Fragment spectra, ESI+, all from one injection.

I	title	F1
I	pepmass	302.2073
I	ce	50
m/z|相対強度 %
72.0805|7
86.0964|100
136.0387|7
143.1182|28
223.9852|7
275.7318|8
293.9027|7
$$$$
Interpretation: Ion C14H28N3O4+, likely [M+H]+ of C14H27N3O4; structure open. This scan alone may not settle the call. It comes off at 229 s.
Ranked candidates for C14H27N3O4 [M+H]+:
  Gly-Ile-Ile, CCC(C)C(NC(=O)C(NC(=O)CN)C(C)CC)C(=O)O: 0.29
  Gly-Leu-Ile, CCC(C)C(NC(=O)C(CC(C)C)NC(=O)CN)C(=O)O: 0.05
  Gly-Ile-Leu, CCC(C)C(NC(=O)CN)C(=O)NC(CC(C)C)C(=O)O: 0.03
  something else: 0.63
Peaks:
  72.0805 C4H10N+
  86.0964 C5H12N+
  136.0387 C7H6NO2+
  143.1182 C7H15N2O+

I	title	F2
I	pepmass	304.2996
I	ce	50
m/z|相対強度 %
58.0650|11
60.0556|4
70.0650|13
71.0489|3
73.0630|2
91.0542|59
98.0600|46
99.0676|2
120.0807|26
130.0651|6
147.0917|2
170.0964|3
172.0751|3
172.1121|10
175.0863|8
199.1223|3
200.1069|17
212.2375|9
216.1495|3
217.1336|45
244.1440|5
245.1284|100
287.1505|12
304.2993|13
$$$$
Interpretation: Tentative composition C21H38N+. Much of the strong signal is not assigned to this ion. The spectrum may be mixed. It comes off at 229 s.

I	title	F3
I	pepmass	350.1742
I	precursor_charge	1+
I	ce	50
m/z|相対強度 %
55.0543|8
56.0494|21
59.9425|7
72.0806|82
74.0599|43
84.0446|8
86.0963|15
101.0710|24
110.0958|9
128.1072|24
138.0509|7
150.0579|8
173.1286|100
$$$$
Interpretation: Tentatively Thr-Val-Met, CSCCC(NC(=O)C(NC(=O)C(N)C(C)O)C(C)C)C(=O)O or a related isomer (C14H27N3O5S, [M+H]+). It comes off at 231 s.
Ranked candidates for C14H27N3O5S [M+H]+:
  Thr-Val-Met, CSCCC(NC(=O)C(NC(=O)C(N)C(C)O)C(C)C)C(=O)O: 0.67
  Val-Thr-Met, CSCCC(NC(=O)C(NC(=O)C(N)C(C)C)C(C)O)C(=O)O: 0.05
  something else: 0.28
Peaks:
  55.0543 C4H7+
  56.0494 C3H6N+
  72.0806 C4H10N+
  74.0599 C3H8NO+
  84.0446 C4H6NO+
  86.0963 C5H12N+
  101.0710 C4H9N2O+
  110.0958 C7H12N+
  128.1072 C7H14NO+
  150.0579 C5H12NO2S+
  173.1286 C8H17N2O2+

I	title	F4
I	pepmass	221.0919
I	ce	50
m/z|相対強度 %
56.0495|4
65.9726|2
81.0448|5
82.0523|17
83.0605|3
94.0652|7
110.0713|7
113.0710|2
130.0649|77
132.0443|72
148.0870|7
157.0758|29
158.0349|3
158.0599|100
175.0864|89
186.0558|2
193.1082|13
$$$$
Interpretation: Tentatively Oxindolylalanine, NC(CC1C(=O)Nc2ccccc21)C(=O)O (C11H12N2O3, [M+H]+). It comes off at 228 s.
Ranked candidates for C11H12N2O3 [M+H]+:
  Oxindolylalanine, NC(CC1C(=O)Nc2ccccc21)C(=O)O: 0.58
  O=C(O)C1CC2c3ccccc3NOC2N1: 0.06
  O=C(O)C1CC2(O)c3ccccc3NC2N1: 0.05
  something else: 0.31
Peaks:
  81.0448 C4H5N2+
  94.0652 C6H8N+
  130.0649 C9H8N+ loss of C2H5NO3
  132.0443 C8H6NO+ loss of C3H7NO2
  157.0758 C10H9N2+ loss of CH2O2 + H2O
  158.0599 C10H8NO+ loss of CH5NO2
  175.0864 C10H11N2O+ loss of CH2O2

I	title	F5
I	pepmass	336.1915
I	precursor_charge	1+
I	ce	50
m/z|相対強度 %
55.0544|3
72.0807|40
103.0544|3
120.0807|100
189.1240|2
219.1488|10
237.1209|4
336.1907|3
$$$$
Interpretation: Ion C17H26N3O4+, likely [M+H]+ of C17H25N3O4; structure open. It comes off at 230 s.
Ranked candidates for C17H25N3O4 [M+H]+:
  Phe-Val-Ala, CC(NC(=O)C(NC(=O)C(N)Cc1ccccc1)C(C)C)C(=O)O: 0.30
  Val-Phe-Ala, CC(NC(=O)C(Cc1ccccc1)NC(=O)C(N)C(C)C)C(=O)O: 0.09
  Val-Ala-Phe, CC(NC(=O)C(N)C(C)C)C(=O)NC(Cc1ccccc1)C(=O)O: 0.04
  something else: 0.57
Peaks:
  72.0807 C4H10N+
  120.0807 C8H10N+
  219.1488 C13H19N2O+
  336.1907 C17H26N3O4+ (precursor)

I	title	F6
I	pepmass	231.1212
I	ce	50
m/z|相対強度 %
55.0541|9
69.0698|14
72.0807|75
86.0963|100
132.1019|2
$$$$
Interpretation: Small ions: 86.0963 C5H12N+, 72.0807 C4H10N+, 69.0698 C5H9+, 55.0541 C4H7+. Often a marker: 86.0963 (leucine or isoleucine immonium); isomers are possible. Formula candidates: C10H16N4NaO+ (95% of fragment height). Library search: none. The spectrum may be mixed. It comes off at 230 s.

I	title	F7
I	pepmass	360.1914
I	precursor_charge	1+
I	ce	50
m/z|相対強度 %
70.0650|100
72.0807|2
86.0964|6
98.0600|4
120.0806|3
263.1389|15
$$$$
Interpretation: [M+H]+ of C19H25N3O4; probably Pro-Pro-Phe, O=C(O)C(Cc1ccccc1)NC(=O)C1CCCN1C(=O)C1CCCN1 or a near isomer. Likely class: Polypeptides. It comes off at 228 s.
Ranked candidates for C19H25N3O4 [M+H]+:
  Pro-Pro-Phe, O=C(O)C(Cc1ccccc1)NC(=O)C1CCCN1C(=O)C1CCCN1: 0.73
  something else: 0.27
Peaks:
  70.0650 C4H8N+
  86.0964 C5H12N+
  98.0600 C5H8NO+
  263.1389 C14H19N2O3+ loss of C5H7NO

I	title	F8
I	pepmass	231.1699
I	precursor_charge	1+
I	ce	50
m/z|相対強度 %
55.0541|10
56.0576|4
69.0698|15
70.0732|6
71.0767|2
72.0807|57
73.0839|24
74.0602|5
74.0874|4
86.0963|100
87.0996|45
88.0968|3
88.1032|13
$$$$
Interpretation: Ion C11H23N2O3+, likely [M+H]+ of C11H22N2O3; structure open. Likely class: Carboxylic acids and derivatives. It comes off at 232 s.
Ranked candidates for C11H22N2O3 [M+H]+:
  Valylleucine, CC(C)CC(NC(=O)C(N)C(C)C)C(=O)O: 0.13
  ValylIsoleucine, CCC(C)C(NC(=O)C(N)C(C)C)C(=O)O: 0.09
  something else: 0.78
Peaks:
  55.0541 C4H7+
  69.0698 C5H9+
  72.0807 C4H10N+
  74.0602 C3H8NO+
  86.0963 C5H12N+

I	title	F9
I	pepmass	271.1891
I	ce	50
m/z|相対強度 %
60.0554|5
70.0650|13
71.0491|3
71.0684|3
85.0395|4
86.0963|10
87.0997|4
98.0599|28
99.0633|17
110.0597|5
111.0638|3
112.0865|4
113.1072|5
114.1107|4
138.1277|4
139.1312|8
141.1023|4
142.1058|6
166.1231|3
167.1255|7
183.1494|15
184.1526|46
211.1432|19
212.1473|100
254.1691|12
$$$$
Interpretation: Small ions: 86.0963 C5H12N+, 70.0650 C4H8N+. No confident formula. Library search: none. The spectrum may be mixed. It comes off at 228 s.

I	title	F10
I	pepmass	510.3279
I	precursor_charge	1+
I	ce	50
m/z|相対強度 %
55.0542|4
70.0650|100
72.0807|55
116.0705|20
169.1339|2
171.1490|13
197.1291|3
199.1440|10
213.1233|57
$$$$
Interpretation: Tentatively CC(C)C(N)C(=O)NC(C(=O)NC(C(=O)N1CCCC1C(=O)N1CCCC1C(=O)O)C(C)C)C(C)C or a related isomer (C25H43N5O6, [M+H]+). Likely class: Polypeptides. It comes off at 229 s.
Ranked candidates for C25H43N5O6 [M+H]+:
  CC(C)C(N)C(=O)NC(C(=O)NC(C(=O)N1CCCC1C(=O)N1CCCC1C(=O)O)C(C)C)C(C)C: 0.47
  something else: 0.53
Peaks:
  70.0650 C4H8N+
  72.0807 C4H10N+
  116.0705 C5H10NO2+
  171.1490 C9H19N2O+
  199.1440 C10H19N2O2+
  213.1233 C10H17N2O3+

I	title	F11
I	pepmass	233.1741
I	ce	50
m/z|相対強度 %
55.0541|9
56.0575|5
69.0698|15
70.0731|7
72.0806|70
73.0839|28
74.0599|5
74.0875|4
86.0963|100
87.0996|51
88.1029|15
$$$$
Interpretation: Small ions: 86.0963 C5H12N+, 72.0806 C4H10N+, 69.0698 C5H9+, 55.0541 C4H7+. Often a marker: 86.0963 (leucine or isoleucine immonium); isomers are possible. No confident formula. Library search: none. The spectrum may be mixed. It comes off at 231 s.

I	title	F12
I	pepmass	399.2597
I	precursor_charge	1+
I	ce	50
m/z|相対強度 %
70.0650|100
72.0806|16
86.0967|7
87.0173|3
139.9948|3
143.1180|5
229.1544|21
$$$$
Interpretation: Tentatively CCC(C)C(NC(=O)C1CCCN1C(=O)C(NC(=O)C(C)N)C(C)C)C(=O)O or a related isomer (C19H34N4O5, [M+H]+). It comes off at 230 s.
Ranked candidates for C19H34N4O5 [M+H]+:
  CCC(C)C(NC(=O)C1CCCN1C(=O)C(NC(=O)C(C)N)C(C)C)C(=O)O: 0.30
  CC(C)CC(NC(=O)C1CCCN1C(=O)C(NC(=O)C(C)N)C(C)C)C(=O)O (in silico): 0.03
  something else: 0.67
Peaks:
  70.0650 C4H8N+
  72.0806 C4H10N+
  86.0967 C5H12N+
  143.1180 C7H15N2O+
  229.1544 C11H21N2O3+

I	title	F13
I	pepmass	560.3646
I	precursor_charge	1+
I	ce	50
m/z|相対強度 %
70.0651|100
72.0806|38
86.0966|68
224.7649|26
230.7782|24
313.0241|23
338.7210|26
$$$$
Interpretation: Small ions: 86.0966 C5H12N+, 72.0806 C4H10N+, 70.0651 C4H8N+. Often a marker: 86.0966 (leucine or isoleucine immonium), 70.0651 (proline immonium); isomers are possible. Formula candidates: C37H51ClNO+ (55% of fragment height). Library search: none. It comes off at 231 s.

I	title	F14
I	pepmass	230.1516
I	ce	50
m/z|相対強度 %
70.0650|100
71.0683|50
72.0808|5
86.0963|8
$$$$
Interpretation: Small ions: 86.0963 C5H12N+, 72.0808 C4H10N+, 70.0650 C4H8N+. Often a marker: 70.0650 (proline immonium); isomers are possible. No confident formula. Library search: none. The spectrum may be mixed. It comes off at 229 s.

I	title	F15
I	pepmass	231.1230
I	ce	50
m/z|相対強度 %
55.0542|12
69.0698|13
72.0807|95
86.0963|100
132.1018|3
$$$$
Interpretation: Small ions: 86.0963 C5H12N+, 72.0807 C4H10N+, 69.0698 C5H9+, 55.0542 C4H7+. Often a marker: 86.0963 (leucine or isoleucine immonium); isomers are possible. No confident formula. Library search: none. The spectrum may be mixed. It comes off at 229 s.

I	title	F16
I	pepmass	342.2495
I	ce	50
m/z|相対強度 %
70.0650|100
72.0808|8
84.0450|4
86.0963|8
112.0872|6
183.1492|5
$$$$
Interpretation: Formula candidates: C16H32N5O3+ (91% of fragment height). The first would be C16H31N5O3 as [M+H]+. Assuming C16H32N5O3+: peaks explained: 183.1492 C10H19N2O+, 112.0872 C5H10N3+, 86.0963 C5H12N+, 72.0808 C4H10N+, 70.0650 C4H8N+. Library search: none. It comes off at 230 s.

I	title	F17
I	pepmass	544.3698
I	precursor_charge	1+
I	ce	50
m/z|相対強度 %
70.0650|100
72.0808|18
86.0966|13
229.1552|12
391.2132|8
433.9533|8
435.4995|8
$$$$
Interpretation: Small ions: 86.0966 C5H12N+, 72.0808 C4H10N+, 70.0650 C4H8N+. Often a marker: 70.0650 (proline immonium); isomers are possible. No confident formula. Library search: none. It comes off at 230 s.

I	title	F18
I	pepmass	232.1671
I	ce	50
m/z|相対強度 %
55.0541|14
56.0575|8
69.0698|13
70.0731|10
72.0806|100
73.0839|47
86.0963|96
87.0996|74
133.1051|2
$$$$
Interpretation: Small ions: 86.0963 C5H12N+, 72.0806 C4H10N+, 69.0698 C5H9+, 55.0541 C4H7+. Often a marker: 86.0963 (leucine or isoleucine immonium); isomers are possible. No confident formula. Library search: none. The spectrum may be mixed. It comes off at 228 s.

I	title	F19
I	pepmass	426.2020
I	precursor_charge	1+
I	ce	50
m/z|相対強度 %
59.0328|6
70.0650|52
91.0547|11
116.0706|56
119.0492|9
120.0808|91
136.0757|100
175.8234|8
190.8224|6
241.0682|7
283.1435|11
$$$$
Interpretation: [M+H]+ of C23H27N3O5; probably Phe-Tyr-Pro, NC(Cc1ccccc1)C(=O)NC(Cc1ccc(O)cc1)C(=O)N1CCCC1C(=O)O or a near isomer. It comes off at 230 s.
Ranked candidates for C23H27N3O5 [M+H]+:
  Phe-Tyr-Pro, NC(Cc1ccccc1)C(=O)NC(Cc1ccc(O)cc1)C(=O)N1CCCC1C(=O)O: 0.74
  something else: 0.26
Peaks:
  70.0650 C4H8N+
  91.0547 C7H7+
  116.0706 C5H10NO2+
  119.0492 C8H7O+
  120.0808 C8H10N+
  136.0757 C8H10NO+
  283.1435 C17H19N2O2+

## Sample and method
MS platform: Thermo Orbitrap Exploris 240
Sample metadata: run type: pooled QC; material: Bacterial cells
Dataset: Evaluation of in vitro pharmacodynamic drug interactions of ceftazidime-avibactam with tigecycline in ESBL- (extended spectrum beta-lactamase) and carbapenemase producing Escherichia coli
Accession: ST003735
